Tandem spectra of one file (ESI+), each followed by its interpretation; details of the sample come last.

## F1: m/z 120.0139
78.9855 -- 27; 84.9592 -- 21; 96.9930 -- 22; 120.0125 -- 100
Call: Likely inorganic or metal-containing ion. Retention time: 4.1 min.

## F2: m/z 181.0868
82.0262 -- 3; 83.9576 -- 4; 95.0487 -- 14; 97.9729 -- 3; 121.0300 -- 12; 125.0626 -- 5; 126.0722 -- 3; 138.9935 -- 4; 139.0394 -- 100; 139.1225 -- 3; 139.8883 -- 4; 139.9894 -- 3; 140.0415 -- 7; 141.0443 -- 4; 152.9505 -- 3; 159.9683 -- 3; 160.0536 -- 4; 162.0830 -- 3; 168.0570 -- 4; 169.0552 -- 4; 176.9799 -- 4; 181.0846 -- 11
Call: [M+H]+ of C10H12O3, probably Propylparaben, CCCOC(=O)c1ccc(O)cc1. Retention time: 4.3 min.
Annotated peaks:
- m/z 95.0487 C6H7O+ from *c1ccc(O)cc1
- m/z 139.0394 C7H7O3+ (loss of C3H6)
- m/z 181.0846 precursor
Ranked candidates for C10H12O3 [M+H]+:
- Propylparaben, CCCOC(=O)c1ccc(O)cc1 (71%)
- Isopropylparaben, CC(C)OC(=O)c1ccc(O)cc1 (5%)
- something else (24%)

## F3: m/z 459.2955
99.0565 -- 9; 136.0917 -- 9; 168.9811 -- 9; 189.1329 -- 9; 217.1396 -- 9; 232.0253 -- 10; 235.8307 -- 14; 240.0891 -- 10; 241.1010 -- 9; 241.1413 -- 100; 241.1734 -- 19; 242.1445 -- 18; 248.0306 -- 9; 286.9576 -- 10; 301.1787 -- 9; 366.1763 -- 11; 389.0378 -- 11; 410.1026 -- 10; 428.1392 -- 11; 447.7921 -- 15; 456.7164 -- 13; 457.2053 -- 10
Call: Composition C22H44NaO8+; not identified further. Another ion of the same compound would help confirm this. Much of the strong signal is not assigned to this ion. Retention time: 4.3 min.

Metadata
Organism or sample type: Homo sapiens
Mass spectrometer: maXis
Material: hand skin swab
Extract: ethanol-water (1:1)
Clinical group: healthy
Method: C18 reverse phase, ESI positive, maXis
Data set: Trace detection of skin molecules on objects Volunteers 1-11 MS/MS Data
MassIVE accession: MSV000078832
